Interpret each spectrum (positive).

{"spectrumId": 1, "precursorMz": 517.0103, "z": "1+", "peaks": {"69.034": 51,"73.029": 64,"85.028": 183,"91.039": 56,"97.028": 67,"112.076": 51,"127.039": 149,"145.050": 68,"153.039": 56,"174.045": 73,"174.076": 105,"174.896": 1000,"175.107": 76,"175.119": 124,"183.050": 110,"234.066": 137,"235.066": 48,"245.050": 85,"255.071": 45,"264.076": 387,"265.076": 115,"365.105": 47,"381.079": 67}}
Fragments with one fitting formula: 97.028 C5H5O2+, 91.039 C3H7O3+, 85.028 C4H5O2+, 73.029 C3H5O2+, 69.034 C4H5O+. No confident formula. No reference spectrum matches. Elutes at 18 s.

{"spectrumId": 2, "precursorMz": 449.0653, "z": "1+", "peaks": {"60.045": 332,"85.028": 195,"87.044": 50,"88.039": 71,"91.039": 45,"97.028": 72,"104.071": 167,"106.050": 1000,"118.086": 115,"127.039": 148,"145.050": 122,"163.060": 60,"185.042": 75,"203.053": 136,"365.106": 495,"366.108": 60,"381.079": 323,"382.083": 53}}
Fragments with one fitting formula: 118.086 C5H12NO2+, 106.050 C3H8NO3+, 104.071 C4H10NO2+, 88.039 C3H6NO2+, 85.028 C4H5O2+, 60.045 C2H6NO+. No confident formula. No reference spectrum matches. Elutes at 18 s.

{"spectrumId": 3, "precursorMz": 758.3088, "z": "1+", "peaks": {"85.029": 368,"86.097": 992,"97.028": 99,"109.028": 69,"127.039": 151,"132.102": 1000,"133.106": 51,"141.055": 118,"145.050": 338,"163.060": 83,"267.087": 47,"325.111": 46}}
Tentative formulas, best first: C31H52NO20+, score 0.52. If C31H52NO20+: fragment formulas: 325.111 C12H21O10+, 267.087 C13H15O6+, 163.060 C6H11O5+, 145.050 C6H9O4+, 141.055 C7H9O3+, 109.028 C6H5O2+, 97.028 C5H5O2+, 85.029 C4H5O2+. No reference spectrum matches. Elutes at 26 s.

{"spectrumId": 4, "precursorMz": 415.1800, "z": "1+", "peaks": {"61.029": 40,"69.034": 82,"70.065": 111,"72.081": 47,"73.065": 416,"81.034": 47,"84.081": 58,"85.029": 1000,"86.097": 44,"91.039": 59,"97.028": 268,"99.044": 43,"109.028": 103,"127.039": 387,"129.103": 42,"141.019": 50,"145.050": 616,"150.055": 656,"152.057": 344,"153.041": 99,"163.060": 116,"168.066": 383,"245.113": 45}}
Fragments with one fitting formula: 168.066 C8H10NO3+, 109.028 C6H5O2+, 97.028 C5H5O2+, 91.039 C3H7O3+, 85.029 C4H5O2+, 84.081 C5H10N+, 73.065 C4H9O+, 70.065 C4H8N+, 69.034 C4H5O+. No confident formula. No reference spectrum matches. Elutes at 26 s.

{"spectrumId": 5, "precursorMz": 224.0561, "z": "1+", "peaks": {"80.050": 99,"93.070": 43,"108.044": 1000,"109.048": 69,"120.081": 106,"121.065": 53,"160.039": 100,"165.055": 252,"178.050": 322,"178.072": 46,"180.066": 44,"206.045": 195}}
Likely formula C10H9NO5 ([M+H]+, ion C10H10NO5+). Estimated probability 0.73. Elutes at 39 s.
Peak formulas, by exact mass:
  80.050: C5H6N+
  93.070: C7H9+
  108.044: C6H6NO+
  121.065: C8H9O+
  160.039: C9H6NO2+ loss of CH2O2 + H2O
  165.055: C9H9O3+ loss of CHNO2
  178.050: C9H8NO3+ loss of CH2O2
  180.066: C9H10NO3+ loss of CO2
  206.045: C10H8NO4+ loss of H2O
Structure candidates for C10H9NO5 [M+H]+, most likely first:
  O=Cc1ccc2n1C(CC(=O)O)C(=O)OC2 (in silico) (0.09)
  O=C1C=CC(=NC(CC(=O)O)C(=O)O)C=C1 (in silico) (0.04)
  other (0.87)

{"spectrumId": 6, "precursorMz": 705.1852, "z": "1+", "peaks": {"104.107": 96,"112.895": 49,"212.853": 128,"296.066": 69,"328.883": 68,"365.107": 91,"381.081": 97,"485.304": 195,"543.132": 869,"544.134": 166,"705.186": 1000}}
Mass differences fit C6H10O5 to 543.132, C12H20O10 to 381.081. Fragments with one fitting formula: 104.107 C5H14NO+. No confident formula. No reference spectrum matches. Elutes at 16 s.

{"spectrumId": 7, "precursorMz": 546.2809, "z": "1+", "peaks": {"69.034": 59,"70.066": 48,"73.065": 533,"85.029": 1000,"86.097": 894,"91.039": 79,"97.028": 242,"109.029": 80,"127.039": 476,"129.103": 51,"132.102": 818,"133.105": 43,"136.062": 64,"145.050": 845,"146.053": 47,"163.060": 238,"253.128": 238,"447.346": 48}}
Fragments with one fitting formula: 132.102 C6H14NO2+, 129.103 C6H13N2O+, 109.029 C6H5O2+, 97.028 C5H5O2+, 91.039 C3H7O3+, 86.097 C5H12N+, 85.029 C4H5O2+, 73.065 C4H9O+, 69.034 C4H5O+. Possible markers: 86.097 (leucine or isoleucine immonium). Tentative formulas, best first: C28H40N3O8+, score 0.17. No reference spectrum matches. Elutes at 25 s.

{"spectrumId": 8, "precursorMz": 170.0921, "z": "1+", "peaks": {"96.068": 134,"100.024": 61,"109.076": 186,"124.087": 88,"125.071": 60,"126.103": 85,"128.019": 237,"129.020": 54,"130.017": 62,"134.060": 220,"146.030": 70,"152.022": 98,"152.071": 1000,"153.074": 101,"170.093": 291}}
Tentative composition C7H12N3O2+. Possibly formed in the source. Some main peaks are unassigned, so the spectrum may be mixed. Elutes at 16 s.

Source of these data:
Organism or sample type: Mus musculus
Instrument: Q Exactive
Study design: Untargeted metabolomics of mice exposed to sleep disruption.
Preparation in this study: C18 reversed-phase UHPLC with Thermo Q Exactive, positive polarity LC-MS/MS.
Treatment: sleep disruption (group not specified)
Strain: C57BL/6N
Method: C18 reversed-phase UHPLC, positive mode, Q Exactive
Project: ONR MouseStudy
Keywords: Sleep disruption
